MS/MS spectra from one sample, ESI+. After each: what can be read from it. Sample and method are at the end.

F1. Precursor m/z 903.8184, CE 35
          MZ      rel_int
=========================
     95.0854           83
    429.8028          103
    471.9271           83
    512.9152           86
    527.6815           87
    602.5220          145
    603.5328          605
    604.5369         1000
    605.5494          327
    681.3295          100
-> Composition C57H108NO6+; not identified further. What was isolated is the M+1 isotope of that ion. Eluted at 13.4 min.

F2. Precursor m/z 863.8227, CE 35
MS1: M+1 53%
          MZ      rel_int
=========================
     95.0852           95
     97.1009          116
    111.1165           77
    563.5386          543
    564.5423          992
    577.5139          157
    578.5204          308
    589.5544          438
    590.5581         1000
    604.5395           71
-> Composition C55H108NO5+; not identified further. What was isolated is the M+1 isotope of that ion. Eluted at 13.6 min.

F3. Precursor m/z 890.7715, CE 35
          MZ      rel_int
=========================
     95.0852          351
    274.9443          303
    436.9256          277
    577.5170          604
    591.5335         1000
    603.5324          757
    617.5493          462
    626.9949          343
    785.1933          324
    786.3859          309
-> Best ion formula, uncertain: C55H102NO7+. What was isolated is the M+2 isotope of that ion. Eluted at 13.5 min.

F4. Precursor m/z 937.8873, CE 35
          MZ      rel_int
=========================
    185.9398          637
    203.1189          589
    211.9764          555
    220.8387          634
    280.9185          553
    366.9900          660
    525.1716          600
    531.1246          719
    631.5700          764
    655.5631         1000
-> Composition C58H117N2O6+; not identified further. This ion alone may not settle the call. The spectrum may be mixed. Eluted at 13.8 min.

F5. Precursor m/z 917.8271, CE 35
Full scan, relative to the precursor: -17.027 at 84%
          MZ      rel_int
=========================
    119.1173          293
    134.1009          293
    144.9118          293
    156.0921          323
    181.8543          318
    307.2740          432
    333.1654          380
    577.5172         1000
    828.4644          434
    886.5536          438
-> Best ion formula, uncertain: C57H109N2O6+. This ion alone may not settle the call. Eluted at 12.9 min.

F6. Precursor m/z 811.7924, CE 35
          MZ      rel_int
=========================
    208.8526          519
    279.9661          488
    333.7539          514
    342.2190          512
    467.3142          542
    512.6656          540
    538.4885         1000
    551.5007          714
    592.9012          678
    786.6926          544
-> Best ion formula, uncertain: C51H104NO5+. What was isolated is the M+1 isotope of that ion. Eluted at 13.2 min.

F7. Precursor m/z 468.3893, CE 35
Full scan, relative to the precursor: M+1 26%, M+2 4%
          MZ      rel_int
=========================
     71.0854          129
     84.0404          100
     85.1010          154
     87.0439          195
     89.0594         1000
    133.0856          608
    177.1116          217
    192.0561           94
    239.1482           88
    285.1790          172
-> Ion C24H54NO7+, likely [M+NH4]+ of C24H50O7; structure open. Estimated probability 0.82. Eluted at 13.8 min.
Possible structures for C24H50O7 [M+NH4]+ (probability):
  Hexaethylene glycol monododecyl ether, CCCCCCCCCCCCOCCOCCOCCOCCOCCOCCO (0.09)
  CCCCCCCCCCC(C)OCCOCCOCCOCCOCCOCCO (in silico) (0.05)
  CCCCCCCC(CCCC)OCCOCCOCCOCCOCCOCCO (0.04)
  something else (0.82)
Assigned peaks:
  71.0854: C5H11+
  85.1010: C6H13+
  87.0439: C4H7O2+
  239.1482: C10H23O6+

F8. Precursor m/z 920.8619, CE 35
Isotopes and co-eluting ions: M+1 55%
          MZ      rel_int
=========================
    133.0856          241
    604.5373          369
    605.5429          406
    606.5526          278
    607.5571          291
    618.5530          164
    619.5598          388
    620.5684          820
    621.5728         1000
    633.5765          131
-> Composition C58H114NO6+; not identified further. A better scan would help confirm this. Eluted at 13.6 min.

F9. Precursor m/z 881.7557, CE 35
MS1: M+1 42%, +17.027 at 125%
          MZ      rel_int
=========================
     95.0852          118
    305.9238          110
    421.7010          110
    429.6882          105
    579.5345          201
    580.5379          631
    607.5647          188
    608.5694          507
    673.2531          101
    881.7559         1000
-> Composition C55H102NaO6+; not identified further. A better scan would help confirm this. Eluted at 13.8 min.

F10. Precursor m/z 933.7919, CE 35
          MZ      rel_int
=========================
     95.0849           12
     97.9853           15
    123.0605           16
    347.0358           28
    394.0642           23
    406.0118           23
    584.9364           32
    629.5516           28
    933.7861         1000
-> Best ion formula, uncertain: C61H105O6+. A better scan would help confirm this. The spectrum may be mixed. Eluted at 13.0 min.

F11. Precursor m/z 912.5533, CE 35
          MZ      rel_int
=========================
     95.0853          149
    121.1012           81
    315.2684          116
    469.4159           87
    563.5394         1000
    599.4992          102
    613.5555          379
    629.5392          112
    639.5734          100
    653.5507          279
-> By mass alone: 121.1012 C9H13+, 95.0853 C7H11+. Eluted at 13.4 min.

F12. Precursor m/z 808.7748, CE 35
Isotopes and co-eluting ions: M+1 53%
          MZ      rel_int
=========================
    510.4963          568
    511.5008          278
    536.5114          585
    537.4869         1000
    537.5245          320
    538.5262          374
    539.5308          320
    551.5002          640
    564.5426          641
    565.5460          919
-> Ion C51H102NO5+, likely [M+NH4]+ of C51H98O5; structure open. Eluted at 13.2 min.

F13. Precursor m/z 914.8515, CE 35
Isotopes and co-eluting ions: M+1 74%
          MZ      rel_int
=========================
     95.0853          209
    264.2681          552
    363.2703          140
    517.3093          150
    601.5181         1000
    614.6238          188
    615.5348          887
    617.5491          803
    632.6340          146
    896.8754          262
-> Best ion formula, uncertain: C59H112NO5+. This ion alone may not settle the call. Estimated probability 0.52. Eluted at 13.2 min.
Assigned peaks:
  95.0853: C7H11+
  264.2681: C18H34N+
  601.5181: C39H69O4+
  614.6238: C42H80NO+
  615.5348: C40H71O4+
  617.5491: C40H73O4+
  632.6340: C42H82NO2+

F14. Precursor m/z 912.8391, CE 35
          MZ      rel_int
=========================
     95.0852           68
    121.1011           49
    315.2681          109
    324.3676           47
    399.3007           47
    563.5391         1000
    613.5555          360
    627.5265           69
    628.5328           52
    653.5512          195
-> Best ion formula, uncertain: C59H110NO5+. Eluted at 13.4 min.
Assigned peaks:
  95.0852: C7H11+
  121.1011: C9H13+
  315.2681: C22H35O+
  563.5391: C37H71O3+
  613.5555: C41H73O3+

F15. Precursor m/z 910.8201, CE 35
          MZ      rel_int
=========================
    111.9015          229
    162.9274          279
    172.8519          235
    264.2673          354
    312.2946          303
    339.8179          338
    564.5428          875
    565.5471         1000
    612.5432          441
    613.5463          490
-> Composition C59H108NO5+; not identified further. A better scan would help confirm this. Eluted at 13.0 min.

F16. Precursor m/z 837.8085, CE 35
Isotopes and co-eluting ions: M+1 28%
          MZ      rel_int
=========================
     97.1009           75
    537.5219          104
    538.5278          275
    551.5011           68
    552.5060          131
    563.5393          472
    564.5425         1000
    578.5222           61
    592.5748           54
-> Best ion formula, uncertain: C53H106NO5+. What was isolated is the M+1 isotope of that ion. Eluted at 13.6 min.

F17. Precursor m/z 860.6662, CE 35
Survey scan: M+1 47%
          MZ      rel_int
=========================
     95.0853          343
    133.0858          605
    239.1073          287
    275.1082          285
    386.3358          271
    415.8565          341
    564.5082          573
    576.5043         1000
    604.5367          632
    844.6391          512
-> Best ion formula, uncertain: C44H94NO14+. A better scan would help confirm this. Eluted at 13.8 min.

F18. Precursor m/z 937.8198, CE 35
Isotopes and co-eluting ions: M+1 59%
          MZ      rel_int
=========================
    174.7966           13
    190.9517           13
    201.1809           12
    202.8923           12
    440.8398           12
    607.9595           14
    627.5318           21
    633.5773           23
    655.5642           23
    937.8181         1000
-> Composition C59H110NaO6+; not identified further. This ion alone may not settle the call. Eluted at 13.8 min.

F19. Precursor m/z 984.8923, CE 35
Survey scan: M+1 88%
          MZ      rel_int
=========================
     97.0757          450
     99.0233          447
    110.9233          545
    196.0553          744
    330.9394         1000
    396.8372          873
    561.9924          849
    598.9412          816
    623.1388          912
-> Best ion formula, uncertain: C63H118NO6+. A better scan would help confirm this. Some main peaks are unassigned, so the spectrum may be mixed. Eluted at 13.4 min.

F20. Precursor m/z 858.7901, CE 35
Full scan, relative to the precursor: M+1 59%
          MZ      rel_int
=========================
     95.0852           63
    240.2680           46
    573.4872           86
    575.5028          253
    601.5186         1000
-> Best ion formula, uncertain: C55H104NO5+. Eluted at 13.1 min.
Assigned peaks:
  95.0852: C7H11+
  240.2680: C16H34N+
  573.4872: C37H65O4+
  575.5028: C37H67O4+
  601.5186: C39H69O4+

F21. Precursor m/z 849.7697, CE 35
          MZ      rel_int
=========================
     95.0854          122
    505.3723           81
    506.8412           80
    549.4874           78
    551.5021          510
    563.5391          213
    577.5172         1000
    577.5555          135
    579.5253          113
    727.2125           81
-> Best ion formula, uncertain: C53H102NO6+. Eluted at 13.8 min.

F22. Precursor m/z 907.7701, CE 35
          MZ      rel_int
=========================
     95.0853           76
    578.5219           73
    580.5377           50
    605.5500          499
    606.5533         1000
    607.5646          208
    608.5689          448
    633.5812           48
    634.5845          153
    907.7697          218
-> Best ion formula, uncertain: C57H104NaO6+. Eluted at 13.8 min.
Assigned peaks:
  95.0853: C7H11+
  605.5500: C39H73O4+
  607.5646: C39H75O4+
  633.5812: C41H77O4+
  907.7697: C57H104NaO6+ precursor

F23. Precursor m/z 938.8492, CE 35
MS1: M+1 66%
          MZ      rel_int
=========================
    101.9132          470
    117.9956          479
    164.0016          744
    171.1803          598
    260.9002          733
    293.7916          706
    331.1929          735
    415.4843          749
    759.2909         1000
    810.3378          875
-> Composition C61H112NO5+; not identified further. A better scan would help confirm this. Some main peaks are unassigned, so the spectrum may be mixed. Eluted at 13.3 min.

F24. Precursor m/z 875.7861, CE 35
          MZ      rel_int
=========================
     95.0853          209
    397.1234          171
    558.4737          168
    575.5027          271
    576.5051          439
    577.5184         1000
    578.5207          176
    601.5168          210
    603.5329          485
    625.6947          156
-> Best ion formula, uncertain: C55H104NO6+. Eluted at 13.0 min.

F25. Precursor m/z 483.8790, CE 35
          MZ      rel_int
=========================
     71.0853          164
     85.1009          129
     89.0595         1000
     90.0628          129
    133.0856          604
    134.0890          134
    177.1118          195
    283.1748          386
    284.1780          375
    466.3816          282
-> By mass alone: 133.0856 C6H13O3+, 89.0595 C4H9O2+, 85.1009 C6H13+, 71.0853 C5H11+. Often a marker: 133.0856 (polyethylene glycol unit), 89.0595 (polyethylene glycol unit); isomers are possible. The spectrum may be mixed. Eluted at 13.8 min.

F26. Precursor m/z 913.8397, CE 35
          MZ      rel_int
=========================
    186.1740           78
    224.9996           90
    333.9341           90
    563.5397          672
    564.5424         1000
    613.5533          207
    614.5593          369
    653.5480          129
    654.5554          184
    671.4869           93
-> Composition C59H110NO5+; not identified further. What was isolated is the M+1 isotope of that ion. Estimated probability 0.98. The spectrum may be mixed. Eluted at 13.4 min.

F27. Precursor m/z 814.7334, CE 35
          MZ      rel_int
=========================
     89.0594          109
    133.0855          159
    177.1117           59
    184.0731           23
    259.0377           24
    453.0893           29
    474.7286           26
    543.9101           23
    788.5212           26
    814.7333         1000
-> By mass alone: 133.0855 C6H13O3+, 89.0594 C4H9O2+. Often a marker: 133.0855 (polyethylene glycol unit), 89.0594 (polyethylene glycol unit); isomers are possible. The spectrum may be mixed. Eluted at 13.2 min.

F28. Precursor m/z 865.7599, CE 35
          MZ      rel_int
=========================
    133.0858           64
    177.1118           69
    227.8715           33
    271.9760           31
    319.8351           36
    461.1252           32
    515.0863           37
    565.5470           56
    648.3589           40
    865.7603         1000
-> Composition C55H102NaO5+; not identified further. This ion alone may not settle the call. The spectrum may be mixed. Eluted at 13.6 min.

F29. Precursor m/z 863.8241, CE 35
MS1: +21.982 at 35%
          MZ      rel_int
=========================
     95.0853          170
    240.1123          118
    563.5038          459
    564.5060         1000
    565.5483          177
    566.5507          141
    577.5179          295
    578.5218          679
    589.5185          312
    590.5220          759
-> Best ion formula, uncertain: C55H108NO5+. What was isolated is the M+1 isotope of that ion. Eluted at 13.2 min.

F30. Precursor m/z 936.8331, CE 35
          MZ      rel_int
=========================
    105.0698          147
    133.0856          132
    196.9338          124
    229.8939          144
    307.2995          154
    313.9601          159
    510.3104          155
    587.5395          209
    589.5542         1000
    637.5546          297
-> Ion C61H110NO5+, likely [M+NH4]+ of C61H106O5; structure open. A better scan would help confirm this. Estimated probability 0.88. Eluted at 13.0 min.
Assigned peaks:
  105.0698: C8H9+
  307.2995: C21H39O+
  587.5395: C39H71O3+
  589.5542: C39H73O3+
  637.5546: C43H73O3+

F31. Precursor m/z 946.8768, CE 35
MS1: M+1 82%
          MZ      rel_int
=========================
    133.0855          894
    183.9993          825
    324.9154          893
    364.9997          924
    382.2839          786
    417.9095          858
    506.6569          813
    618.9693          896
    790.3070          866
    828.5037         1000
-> Best ion formula, uncertain: C60H116NO6+. A better scan would help confirm this. Some main peaks are unassigned, so the spectrum may be mixed. Eluted at 13.3 min.

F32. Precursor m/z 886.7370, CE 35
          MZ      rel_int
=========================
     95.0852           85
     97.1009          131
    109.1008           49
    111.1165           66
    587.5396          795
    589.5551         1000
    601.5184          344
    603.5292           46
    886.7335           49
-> By mass alone: 111.1165 C8H15+, 97.1009 C7H13+, 95.0852 C7H11+. The spectrum may be mixed. Eluted at 13.2 min.

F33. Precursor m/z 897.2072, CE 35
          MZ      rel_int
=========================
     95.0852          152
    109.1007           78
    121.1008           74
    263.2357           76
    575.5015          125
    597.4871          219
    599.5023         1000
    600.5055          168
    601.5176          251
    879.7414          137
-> Best ion formula, uncertain: C42H41O22+. Some main peaks are unassigned, so the spectrum may be mixed. Eluted at 13.4 min.

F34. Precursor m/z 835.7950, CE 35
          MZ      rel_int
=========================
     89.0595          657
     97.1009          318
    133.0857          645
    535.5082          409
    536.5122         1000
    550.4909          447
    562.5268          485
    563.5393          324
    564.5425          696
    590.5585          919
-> Best ion formula, uncertain: C53H104NO5+. What was isolated is the M+1 isotope of that ion. Estimated probability 0.75. The spectrum may be mixed. Eluted at 13.1 min.

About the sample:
Sample origin: Homo sapiens
Mass spectrometer: Obitrap ID-X Tribrid
Material: tibial bone
Method: reversed-phase C18, positive ESI, lipidomics
Clinical group: deceased body donor
Decomposition stage: Fresh
Time: 2-10 days (fresh, pre-placement)
Project: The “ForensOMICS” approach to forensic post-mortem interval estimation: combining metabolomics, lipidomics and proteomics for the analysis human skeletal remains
